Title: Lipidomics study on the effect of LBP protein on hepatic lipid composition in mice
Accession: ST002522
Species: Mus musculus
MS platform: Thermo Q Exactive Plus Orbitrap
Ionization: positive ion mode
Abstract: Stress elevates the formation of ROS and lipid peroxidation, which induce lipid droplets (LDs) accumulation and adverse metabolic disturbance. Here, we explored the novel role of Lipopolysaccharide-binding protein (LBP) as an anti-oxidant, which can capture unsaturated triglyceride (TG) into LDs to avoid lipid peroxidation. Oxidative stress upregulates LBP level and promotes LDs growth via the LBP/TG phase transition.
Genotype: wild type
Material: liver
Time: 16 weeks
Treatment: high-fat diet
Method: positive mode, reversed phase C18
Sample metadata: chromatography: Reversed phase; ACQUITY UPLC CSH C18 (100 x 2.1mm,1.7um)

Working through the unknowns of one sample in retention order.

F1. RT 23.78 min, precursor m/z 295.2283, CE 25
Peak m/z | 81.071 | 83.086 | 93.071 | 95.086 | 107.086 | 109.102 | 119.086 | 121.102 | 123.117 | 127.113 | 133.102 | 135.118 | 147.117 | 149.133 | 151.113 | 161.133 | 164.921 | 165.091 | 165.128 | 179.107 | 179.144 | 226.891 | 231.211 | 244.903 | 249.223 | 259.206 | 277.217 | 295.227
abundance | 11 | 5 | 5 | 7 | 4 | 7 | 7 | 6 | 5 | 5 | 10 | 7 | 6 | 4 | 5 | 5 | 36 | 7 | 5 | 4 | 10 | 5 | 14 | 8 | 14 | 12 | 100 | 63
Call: Mass differences fit CH2O2 to 249.223. Low-mass fragments fit 135.118 C10H15+, 133.102 C10H13+, 127.113 C8H15O+, 123.117 C9H15+, 121.102 C9H13+, 119.086 C9H11+, 109.102 C8H13+, 95.086 C7H11+, 83.086 C6H11+, 81.071 C6H9+. Formula: undetermined. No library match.

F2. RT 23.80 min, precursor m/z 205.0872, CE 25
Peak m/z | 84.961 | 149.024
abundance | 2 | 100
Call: Ion formula probably C12H13O3+.
Annotated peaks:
- 149.024 C8H5O3+ loss of C4H8
Possible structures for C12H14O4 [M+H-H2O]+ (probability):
- Diethyl phthalate, CCOC(=O)c1ccccc1C(=O)OCC 17%
- none of these 83%

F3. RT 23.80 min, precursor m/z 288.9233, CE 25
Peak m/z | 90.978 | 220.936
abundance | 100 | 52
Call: Reads as inorganic or metal-containing ion.

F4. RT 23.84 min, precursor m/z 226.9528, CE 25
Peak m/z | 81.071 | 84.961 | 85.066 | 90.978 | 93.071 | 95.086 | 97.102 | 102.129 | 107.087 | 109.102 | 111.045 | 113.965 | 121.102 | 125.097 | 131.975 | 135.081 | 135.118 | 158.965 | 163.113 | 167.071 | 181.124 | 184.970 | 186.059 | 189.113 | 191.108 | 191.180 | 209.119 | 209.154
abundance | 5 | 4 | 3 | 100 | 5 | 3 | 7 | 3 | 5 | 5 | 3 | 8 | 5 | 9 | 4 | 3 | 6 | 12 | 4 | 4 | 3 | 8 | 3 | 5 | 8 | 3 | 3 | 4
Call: Formula: undetermined. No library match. The spectrum may be mixed.

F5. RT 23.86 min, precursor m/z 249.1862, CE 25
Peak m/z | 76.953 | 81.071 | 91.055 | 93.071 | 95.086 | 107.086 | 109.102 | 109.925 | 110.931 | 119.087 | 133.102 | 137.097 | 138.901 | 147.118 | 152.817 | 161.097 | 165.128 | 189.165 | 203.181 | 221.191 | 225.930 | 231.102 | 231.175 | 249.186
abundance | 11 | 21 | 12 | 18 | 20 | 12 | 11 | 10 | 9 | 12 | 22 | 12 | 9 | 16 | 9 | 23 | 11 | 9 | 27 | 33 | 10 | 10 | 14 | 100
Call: The ion is C16H25O2+.
Annotated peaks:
- 249.186 C16H25O2+ (precursor)
- 231.175 C16H23O+ loss of H2O
- 203.181 C15H23+ loss of CH2O2
- 189.165 C14H21+ loss of C2H4O2
- 161.097 C11H13O+ loss of C5H12O
- 147.118 C11H15+
- 137.097 C9H13O+
- 133.102 C10H13+
- 119.087 C9H11+
- 109.102 C8H13+
- 107.086 C8H11+
- 95.086 C7H11+
- 93.071 C7H9+
- 91.055 C7H7+
- 81.071 C6H9+

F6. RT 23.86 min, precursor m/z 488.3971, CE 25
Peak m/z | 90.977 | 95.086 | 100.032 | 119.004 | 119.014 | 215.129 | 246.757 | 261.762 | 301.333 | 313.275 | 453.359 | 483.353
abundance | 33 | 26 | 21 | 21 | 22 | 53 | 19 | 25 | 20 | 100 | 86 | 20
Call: The ion is C27H54NO6+. This scan alone may not settle the call.

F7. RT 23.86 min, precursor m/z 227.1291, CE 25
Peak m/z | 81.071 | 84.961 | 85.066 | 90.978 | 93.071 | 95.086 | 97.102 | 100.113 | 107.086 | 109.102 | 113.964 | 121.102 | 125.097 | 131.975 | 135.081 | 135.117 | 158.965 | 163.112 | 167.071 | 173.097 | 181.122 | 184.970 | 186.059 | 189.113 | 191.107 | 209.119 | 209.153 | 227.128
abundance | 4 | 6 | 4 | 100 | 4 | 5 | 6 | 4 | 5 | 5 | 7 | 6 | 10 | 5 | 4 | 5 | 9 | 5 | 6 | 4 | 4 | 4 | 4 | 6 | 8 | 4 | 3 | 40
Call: Ion formula probably C12H19O4+. Some main peaks are unassigned, so the spectrum may be mixed. The spectrum may be mixed.

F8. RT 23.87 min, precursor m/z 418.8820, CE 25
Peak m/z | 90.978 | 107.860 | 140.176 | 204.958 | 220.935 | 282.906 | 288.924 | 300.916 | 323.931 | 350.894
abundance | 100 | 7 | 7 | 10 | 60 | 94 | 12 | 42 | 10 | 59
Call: Reads as inorganic or metal-containing ion.

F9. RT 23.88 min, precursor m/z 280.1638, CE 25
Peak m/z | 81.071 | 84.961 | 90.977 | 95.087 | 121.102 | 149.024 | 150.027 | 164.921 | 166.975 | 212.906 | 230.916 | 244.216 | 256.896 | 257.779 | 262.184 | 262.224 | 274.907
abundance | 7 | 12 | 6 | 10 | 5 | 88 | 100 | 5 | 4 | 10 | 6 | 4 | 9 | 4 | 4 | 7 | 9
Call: The ion is C16H23O4+. What was isolated is the M+1 isotope of that ion. The spectrum may be mixed.

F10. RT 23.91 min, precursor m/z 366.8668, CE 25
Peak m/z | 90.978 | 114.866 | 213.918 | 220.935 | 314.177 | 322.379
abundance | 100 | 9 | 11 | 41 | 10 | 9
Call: Reads as inorganic or metal-containing ion.

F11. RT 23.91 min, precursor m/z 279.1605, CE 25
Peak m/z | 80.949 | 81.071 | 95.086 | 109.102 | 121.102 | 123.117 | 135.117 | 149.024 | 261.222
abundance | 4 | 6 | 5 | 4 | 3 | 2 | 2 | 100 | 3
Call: C16H23O4+; most likely C16H22O4 as [M+H]+. No structure assigned.
Annotated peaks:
- 149.024 C8H5O3+
- 95.086 C7H11+
- 81.071 C6H9+
Possible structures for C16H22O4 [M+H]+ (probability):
- Dibutyl phthalate, CCCCOC(=O)c1ccccc1C(=O)OCCCC 30%
- Diisobutyl phthalate, CC(C)COC(=O)c1ccccc1C(=O)OCC(C)C 7%
- MEHP, CCCCC(CC)COC(=O)c1ccccc1C(=O)O 5%
- none of these 58%

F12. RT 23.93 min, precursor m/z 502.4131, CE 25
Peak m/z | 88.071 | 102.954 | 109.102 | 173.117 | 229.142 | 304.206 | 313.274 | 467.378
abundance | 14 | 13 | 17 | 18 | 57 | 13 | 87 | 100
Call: The ion is C28H56NO6+. This scan alone may not settle the call.

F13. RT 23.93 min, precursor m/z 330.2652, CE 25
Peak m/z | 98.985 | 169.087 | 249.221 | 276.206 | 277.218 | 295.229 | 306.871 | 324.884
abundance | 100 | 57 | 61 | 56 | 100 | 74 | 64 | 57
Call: C18H36NO4+; most likely C18H32O4 as [M+NH4]+. No structure assigned. The spectrum may be mixed.

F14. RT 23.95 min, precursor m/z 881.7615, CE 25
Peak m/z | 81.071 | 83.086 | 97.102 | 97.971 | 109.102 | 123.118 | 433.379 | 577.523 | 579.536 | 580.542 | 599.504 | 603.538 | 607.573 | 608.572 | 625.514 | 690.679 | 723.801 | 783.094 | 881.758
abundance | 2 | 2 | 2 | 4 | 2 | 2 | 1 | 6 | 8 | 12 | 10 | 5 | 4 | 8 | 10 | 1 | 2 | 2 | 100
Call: Low-mass fragments fit 123.118 C9H15+, 109.102 C8H13+, 97.102 C7H13+, 83.086 C6H11+, 81.071 C6H9+. Formula: undetermined. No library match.

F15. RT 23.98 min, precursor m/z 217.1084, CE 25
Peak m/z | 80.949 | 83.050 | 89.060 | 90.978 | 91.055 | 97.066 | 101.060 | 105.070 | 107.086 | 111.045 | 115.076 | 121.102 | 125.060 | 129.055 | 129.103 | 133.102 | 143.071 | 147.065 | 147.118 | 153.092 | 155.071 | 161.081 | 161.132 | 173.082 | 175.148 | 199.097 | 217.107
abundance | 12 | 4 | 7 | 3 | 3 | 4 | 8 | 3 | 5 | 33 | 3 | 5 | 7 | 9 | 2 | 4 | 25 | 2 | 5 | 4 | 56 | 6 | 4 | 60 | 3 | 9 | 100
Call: Low-mass fragments fit 147.118 C11H15+, 143.071 C7H11O3+, 115.076 C6H11O2+, 111.045 C6H7O2+, 107.086 C8H11+, 101.060 C5H9O2+, 97.066 C6H9O+, 89.060 C4H9O2+, 83.050 C5H7O+. Formula: undetermined. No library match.

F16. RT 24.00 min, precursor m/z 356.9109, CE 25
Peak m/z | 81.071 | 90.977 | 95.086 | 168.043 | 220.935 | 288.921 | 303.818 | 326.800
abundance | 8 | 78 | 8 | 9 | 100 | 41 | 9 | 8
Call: Low-mass fragments fit 95.086 C7H11+, 81.071 C6H9+. Formula: undetermined. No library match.

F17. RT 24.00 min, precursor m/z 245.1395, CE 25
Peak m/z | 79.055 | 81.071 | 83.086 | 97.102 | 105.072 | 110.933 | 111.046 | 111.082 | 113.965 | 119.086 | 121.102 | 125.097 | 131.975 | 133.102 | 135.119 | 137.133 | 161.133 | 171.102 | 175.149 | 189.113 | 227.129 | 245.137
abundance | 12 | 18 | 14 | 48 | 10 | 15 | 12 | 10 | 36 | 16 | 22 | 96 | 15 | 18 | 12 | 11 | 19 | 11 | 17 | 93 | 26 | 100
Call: Low-mass fragments fit 121.102 C9H13+, 111.082 C7H11O+, 97.102 C7H13+, 83.086 C6H11+, 81.071 C6H9+, 79.055 C6H7+. Formula: undetermined. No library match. The spectrum may be mixed.
